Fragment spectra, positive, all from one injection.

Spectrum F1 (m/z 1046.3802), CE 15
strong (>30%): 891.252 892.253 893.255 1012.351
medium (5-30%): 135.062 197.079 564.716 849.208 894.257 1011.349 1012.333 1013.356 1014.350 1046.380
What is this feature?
Precursor loses CH4O to 1014.350, H2O + NH3 to 1011.349. RT 29.0 min.

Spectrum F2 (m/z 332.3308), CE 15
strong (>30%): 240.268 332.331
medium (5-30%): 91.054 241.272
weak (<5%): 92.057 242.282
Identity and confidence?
Likely Benzyl-dimethyl-tetradecylammonium, CCCCCCCCCCCCCC[N+](C)(C)Cc1ccccc1 or a close isomer (C23H42N, [M]+). A better scan would help confirm this. (p = 0.90). RT 29.0 min.
Chance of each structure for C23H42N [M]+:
  Benzyl-dimethyl-tetradecylammonium, CCCCCCCCCCCCCC[N+](C)(C)Cc1ccccc1 0.90
  none of these 0.10
Fragment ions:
  91.054 C7H7+
  240.268 C16H34N+ loss of C7H8
  242.282 C16H36N+ loss of C7H6
  332.331 C23H42N+ (precursor)

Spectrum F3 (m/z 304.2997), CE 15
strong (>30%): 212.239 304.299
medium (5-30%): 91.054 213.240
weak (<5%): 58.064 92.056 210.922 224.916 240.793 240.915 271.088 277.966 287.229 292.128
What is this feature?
Tentative composition C21H38N+. The call may need more than this one scan. (p = 0.66). RT 29.0 min.
Chance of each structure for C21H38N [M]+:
  Benzododecinium, CCCCCCCCCCCC[N+](C)(C)Cc1ccccc1 0.54
  none of these 0.46
Fragment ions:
  58.064 C3H8N+
  91.054 C7H7+
  212.239 C14H30N+ loss of C7H8
  304.299 C21H38N+ (precursor)

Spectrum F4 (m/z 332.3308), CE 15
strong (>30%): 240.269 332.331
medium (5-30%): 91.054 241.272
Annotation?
Tentatively Benzyl-dimethyl-tetradecylammonium, CCCCCCCCCCCCCC[N+](C)(C)Cc1ccccc1 or a related isomer (C23H42N, [M]+). Likely class: Benzene and substituted derivatives. (p = 0.58). RT 29.1 min.
Chance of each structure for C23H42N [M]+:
  Benzyl-dimethyl-tetradecylammonium, CCCCCCCCCCCCCC[N+](C)(C)Cc1ccccc1 0.58
  none of these 0.42
Fragment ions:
  91.054 C7H7+
  240.269 C16H34N+ loss of C7H8
  332.331 C23H42N+ (precursor)

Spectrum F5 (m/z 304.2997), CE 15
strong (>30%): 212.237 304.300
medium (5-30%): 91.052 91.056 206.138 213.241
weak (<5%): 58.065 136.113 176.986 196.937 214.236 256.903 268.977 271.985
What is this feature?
Tentative composition C21H38N+. The call may need more than this one scan. (p = 0.68). RT 29.1 min.
Chance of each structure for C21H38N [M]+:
  Benzododecinium, CCCCCCCCCCCC[N+](C)(C)Cc1ccccc1 0.54
  none of these 0.46
Fragment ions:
  58.065 C3H8N+
  91.052 C7H7+
  136.113 C9H14N+
  212.237 C14H30N+ loss of C7H8
  304.300 C21H38N+ (precursor)

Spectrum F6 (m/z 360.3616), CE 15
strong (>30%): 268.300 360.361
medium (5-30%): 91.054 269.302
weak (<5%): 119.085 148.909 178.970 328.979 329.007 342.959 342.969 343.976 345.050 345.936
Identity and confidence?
Tentatively Cetalkonium, CCCCCCCCCCCCCCCC[N+](C)(C)Cc1ccccc1 or a related isomer (C25H46N, [M]+). A better scan would help confirm this. (p = 0.58). RT 29.1 min.
Chance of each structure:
  Cetalkonium, CCCCCCCCCCCCCCCC[N+](C)(C)Cc1ccccc1 as [M]+ 0.58
  N-benzyloctadecan-1-amine, CCCCCCCCCCCCCCCCCCNCc1ccccc1 as [M+H]+ 0.03
  none of these 0.39
Fragment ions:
  91.054 C7H7+
  119.085 C9H11+
  268.300 C18H38N+ loss of C7H8
  360.361 C25H46N+ (precursor)

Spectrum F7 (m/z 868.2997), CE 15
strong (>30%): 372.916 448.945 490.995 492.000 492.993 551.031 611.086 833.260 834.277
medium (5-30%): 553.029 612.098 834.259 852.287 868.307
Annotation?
Precursor loses H2O + NH3 to 833.260. RT 29.1 min.

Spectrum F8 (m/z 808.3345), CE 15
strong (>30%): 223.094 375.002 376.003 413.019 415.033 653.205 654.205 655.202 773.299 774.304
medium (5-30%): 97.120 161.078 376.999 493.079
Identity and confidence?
Precursor loses H2O + NH3 to 773.299. RT 29.2 min.

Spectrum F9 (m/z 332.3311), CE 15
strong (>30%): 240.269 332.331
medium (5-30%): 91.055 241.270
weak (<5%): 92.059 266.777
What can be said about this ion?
Tentatively Benzyl-dimethyl-tetradecylammonium, CCCCCCCCCCCCCC[N+](C)(C)Cc1ccccc1 or a related isomer (C23H42N, [M]+). The call may need more than this one scan. (p = 0.61). RT 29.2 min.
Chance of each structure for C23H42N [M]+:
  Benzyl-dimethyl-tetradecylammonium, CCCCCCCCCCCCCC[N+](C)(C)Cc1ccccc1 0.61
  none of these 0.39
Fragment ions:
  91.055 C7H7+
  240.269 C16H34N+ loss of C7H8
  332.331 C23H42N+ (precursor)

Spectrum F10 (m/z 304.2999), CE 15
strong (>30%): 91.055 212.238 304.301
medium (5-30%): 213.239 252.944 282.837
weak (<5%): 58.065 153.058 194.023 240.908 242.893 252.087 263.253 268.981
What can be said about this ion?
Tentative composition C21H38N+. The call may need more than this one scan. (p = 0.66). RT 29.2 min.
Chance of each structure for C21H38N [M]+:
  Benzododecinium, CCCCCCCCCCCC[N+](C)(C)Cc1ccccc1 0.54
  none of these 0.46
Fragment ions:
  91.055 C7H7+
  212.238 C14H30N+ loss of C7H8
  304.301 C21H38N+ (precursor)

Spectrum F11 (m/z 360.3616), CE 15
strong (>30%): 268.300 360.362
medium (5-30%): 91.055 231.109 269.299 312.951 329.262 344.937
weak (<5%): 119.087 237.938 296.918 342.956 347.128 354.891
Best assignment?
Tentatively Cetalkonium, CCCCCCCCCCCCCCCC[N+](C)(C)Cc1ccccc1 or a related isomer (C25H46N, [M]+). Likely class: Benzene and substituted derivatives. (p = 0.62). RT 29.3 min.
Chance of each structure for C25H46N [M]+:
  Cetalkonium, CCCCCCCCCCCCCCCC[N+](C)(C)Cc1ccccc1 0.62
  none of these 0.38
Fragment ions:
  91.055 C7H7+
  119.087 C9H11+
  268.300 C18H38N+ loss of C7H8
  360.362 C25H46N+ (precursor)

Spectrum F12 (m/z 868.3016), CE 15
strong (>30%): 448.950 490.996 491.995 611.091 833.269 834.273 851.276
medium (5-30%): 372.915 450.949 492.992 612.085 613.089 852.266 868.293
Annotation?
Precursor loses NH3 to 851.276, H2O + NH3 to 833.269. RT 29.3 min.

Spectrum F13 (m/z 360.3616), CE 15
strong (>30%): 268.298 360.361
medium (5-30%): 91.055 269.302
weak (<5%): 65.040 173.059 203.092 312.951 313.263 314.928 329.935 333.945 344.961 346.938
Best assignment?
Tentatively Cetalkonium, CCCCCCCCCCCCCCCC[N+](C)(C)Cc1ccccc1 or a related isomer (C25H46N, [M]+). Likely class: Benzene and substituted derivatives. (p = 0.62). RT 29.3 min.
Chance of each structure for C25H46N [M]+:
  Cetalkonium, CCCCCCCCCCCCCCCC[N+](C)(C)Cc1ccccc1 0.62
  none of these 0.38
Fragment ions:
  65.040 C5H5+
  91.055 C7H7+
  268.298 C18H38N+ loss of C7H8
  360.361 C25H46N+ (precursor)

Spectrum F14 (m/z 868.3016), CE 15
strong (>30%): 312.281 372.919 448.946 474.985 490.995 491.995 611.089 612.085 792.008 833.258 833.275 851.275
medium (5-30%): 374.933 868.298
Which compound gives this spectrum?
Precursor loses NH3 to 851.275, H2O + NH3 to 833.258. RT 29.3 min.

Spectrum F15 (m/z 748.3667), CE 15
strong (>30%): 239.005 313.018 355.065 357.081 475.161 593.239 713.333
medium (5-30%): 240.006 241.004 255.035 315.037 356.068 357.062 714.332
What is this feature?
Precursor loses H2O + NH3 to 713.333. Tentative formulas, best first: C42H54NO11+, score 0.10. RT 29.4 min.

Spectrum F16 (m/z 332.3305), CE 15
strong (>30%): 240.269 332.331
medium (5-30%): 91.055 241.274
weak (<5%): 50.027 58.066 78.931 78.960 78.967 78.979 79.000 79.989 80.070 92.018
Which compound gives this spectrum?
Tentatively Benzyl-dimethyl-tetradecylammonium, CCCCCCCCCCCCCC[N+](C)(C)Cc1ccccc1 or a related isomer (C23H42N, [M]+). Likely class: Benzene and substituted derivatives. A better scan would help confirm this. (p = 0.58). RT 29.4 min.
Chance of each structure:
  Benzyl-dimethyl-tetradecylammonium, CCCCCCCCCCCCCC[N+](C)(C)Cc1ccccc1 as [M]+ 0.58
  Piptamine(antibiotic), CCCCCCCCCCCCCCCN(C)Cc1ccccc1 as [M+H]+ 0.03
  N-benzylhexadecan-1-amine, CCCCCCCCCCCCCCCCNCc1ccccc1 as [M+H]+ 0.03
  none of these 0.36
Fragment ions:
  58.066 C3H8N+
  91.055 C7H7+
  240.269 C16H34N+ loss of C7H8
  332.331 C23H42N+ (precursor)

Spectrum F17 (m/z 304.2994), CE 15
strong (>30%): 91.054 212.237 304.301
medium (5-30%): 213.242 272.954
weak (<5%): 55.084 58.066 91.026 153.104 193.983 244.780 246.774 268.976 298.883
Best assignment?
Tentative composition C21H38N+. The call may need more than this one scan. (p = 0.67). RT 29.4 min.
Chance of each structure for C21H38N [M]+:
  Benzododecinium, CCCCCCCCCCCC[N+](C)(C)Cc1ccccc1 0.54
  none of these 0.46
Fragment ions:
  58.066 C3H8N+
  91.054 C7H7+
  212.237 C14H30N+ loss of C7H8
  304.301 C21H38N+ (precursor)

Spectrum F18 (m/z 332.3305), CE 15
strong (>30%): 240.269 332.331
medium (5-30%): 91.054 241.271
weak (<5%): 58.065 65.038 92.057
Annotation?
Tentatively Benzyl-dimethyl-tetradecylammonium, CCCCCCCCCCCCCC[N+](C)(C)Cc1ccccc1 or a related isomer (C23H42N, [M]+). Likely class: Benzene and substituted derivatives. (p = 0.59). RT 29.4 min.
Chance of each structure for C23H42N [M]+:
  Benzyl-dimethyl-tetradecylammonium, CCCCCCCCCCCCCC[N+](C)(C)Cc1ccccc1 0.59
  none of these 0.41
Fragment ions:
  65.038 C5H5+
  91.054 C7H7+
  240.269 C16H34N+ loss of C7H8
  332.331 C23H42N+ (precursor)

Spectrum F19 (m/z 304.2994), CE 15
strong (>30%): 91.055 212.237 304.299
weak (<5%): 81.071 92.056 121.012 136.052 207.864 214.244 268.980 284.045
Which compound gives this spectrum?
Tentative formulas, best first: C21H38N+, score 0.66. Under C21H38N+: peaks explained: 212.237 C14H30N+, 91.055 C7H7+, 81.071 C6H9+. RT 29.4 min.

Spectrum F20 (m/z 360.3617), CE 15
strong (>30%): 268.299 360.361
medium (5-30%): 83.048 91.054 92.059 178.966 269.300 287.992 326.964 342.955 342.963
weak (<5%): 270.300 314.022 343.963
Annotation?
Tentatively Cetalkonium, CCCCCCCCCCCCCCCC[N+](C)(C)Cc1ccccc1 or a related isomer (C25H46N, [M]+). Likely class: Benzene and substituted derivatives. (p = 0.62). RT 29.5 min.
Chance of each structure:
  Cetalkonium, CCCCCCCCCCCCCCCC[N+](C)(C)Cc1ccccc1 as [M]+ 0.62
  N-benzyloctadecan-1-amine, CCCCCCCCCCCCCCCCCCNCc1ccccc1 as [M+H]+ 0.03
  none of these 0.35
Fragment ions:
  91.054 C7H7+
  268.299 C18H38N+ loss of C7H8
  360.361 C25H46N+ (precursor)

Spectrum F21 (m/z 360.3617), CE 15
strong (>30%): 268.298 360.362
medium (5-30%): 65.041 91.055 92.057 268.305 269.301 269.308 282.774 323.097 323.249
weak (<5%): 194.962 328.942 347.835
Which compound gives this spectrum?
Tentatively Cetalkonium, CCCCCCCCCCCCCCCC[N+](C)(C)Cc1ccccc1 or a related isomer (C25H46N, [M]+). RT 29.5 min.

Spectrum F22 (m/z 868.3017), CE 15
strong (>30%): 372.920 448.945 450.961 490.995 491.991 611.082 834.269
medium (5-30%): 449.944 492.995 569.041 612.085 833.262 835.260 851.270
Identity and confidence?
Precursor loses NH3 to 851.270, H2O + NH3 to 833.262. RT 29.5 min.

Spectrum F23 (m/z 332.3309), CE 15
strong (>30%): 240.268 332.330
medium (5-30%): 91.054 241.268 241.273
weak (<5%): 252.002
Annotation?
Tentatively Benzyl-dimethyl-tetradecylammonium, CCCCCCCCCCCCCC[N+](C)(C)Cc1ccccc1 or a related isomer (C23H42N, [M]+). Likely class: Benzene and substituted derivatives. (p = 0.57). RT 29.5 min.
Chance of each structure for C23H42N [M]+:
  Benzyl-dimethyl-tetradecylammonium, CCCCCCCCCCCCCC[N+](C)(C)Cc1ccccc1 0.57
  none of these 0.43
Fragment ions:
  91.054 C7H7+
  240.268 C16H34N+ loss of C7H8
  332.330 C23H42N+ (precursor)

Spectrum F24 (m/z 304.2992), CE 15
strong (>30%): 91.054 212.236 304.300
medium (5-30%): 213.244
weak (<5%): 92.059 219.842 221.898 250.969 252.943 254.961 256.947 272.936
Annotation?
Tentatively Benzododecinium, CCCCCCCCCCCC[N+](C)(C)Cc1ccccc1 or a related isomer (C21H38N, [M]+). The call may need more than this one scan. (p = 0.63). RT 29.5 min.
Chance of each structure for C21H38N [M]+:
  Benzododecinium, CCCCCCCCCCCC[N+](C)(C)Cc1ccccc1 0.63
  none of these 0.37
Fragment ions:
  91.054 C7H7+
  212.236 C14H30N+ loss of C7H8
  304.300 C21H38N+ (precursor)

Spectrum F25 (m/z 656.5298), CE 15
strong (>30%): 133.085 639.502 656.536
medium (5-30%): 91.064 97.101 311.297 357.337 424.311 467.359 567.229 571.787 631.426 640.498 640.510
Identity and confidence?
Tentative composition C34H74NO10+. The call may need more than this one scan. RT 29.6 min.

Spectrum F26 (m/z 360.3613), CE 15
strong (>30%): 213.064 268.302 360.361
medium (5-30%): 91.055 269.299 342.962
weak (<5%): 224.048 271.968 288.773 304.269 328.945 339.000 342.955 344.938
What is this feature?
Tentative composition C25H46N+. RT 29.6 min.

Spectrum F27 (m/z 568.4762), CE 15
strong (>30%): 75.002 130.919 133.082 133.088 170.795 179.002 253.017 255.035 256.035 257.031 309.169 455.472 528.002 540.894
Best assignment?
Tentative composition C30H66NO8+. The call may need more than this one scan. Some main peaks are unassigned, so the spectrum may be mixed. RT 29.7 min.

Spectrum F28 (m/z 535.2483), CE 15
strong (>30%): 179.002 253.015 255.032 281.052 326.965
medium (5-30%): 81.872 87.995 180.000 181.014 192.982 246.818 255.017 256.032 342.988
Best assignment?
Unknown. RT 29.7 min.

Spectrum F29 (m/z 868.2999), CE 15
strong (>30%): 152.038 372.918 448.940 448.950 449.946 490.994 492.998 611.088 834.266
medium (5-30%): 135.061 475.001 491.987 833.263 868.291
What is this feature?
Precursor loses H2O + NH3 to 833.263. RT 29.7 min.

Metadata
Instrument: Waters SYNAPT G2-S
